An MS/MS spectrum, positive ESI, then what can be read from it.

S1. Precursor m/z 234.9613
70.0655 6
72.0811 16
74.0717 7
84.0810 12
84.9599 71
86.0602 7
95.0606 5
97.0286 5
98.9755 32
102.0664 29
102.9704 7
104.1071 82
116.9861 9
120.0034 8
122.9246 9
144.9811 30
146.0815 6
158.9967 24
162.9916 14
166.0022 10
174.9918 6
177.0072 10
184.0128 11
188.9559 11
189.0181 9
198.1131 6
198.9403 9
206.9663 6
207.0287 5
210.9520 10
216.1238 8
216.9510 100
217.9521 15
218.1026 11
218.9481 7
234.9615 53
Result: Likely inorganic or metal-containing ion. This scan alone may not settle the call. Estimated probability 0.78. Eluted at 14 s.

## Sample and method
Species: Mus musculus
Mass spectrometer: Q Exactive
Sample: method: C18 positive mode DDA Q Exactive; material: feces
Dataset: Maternal Infant Mouse Antibiotics
Repository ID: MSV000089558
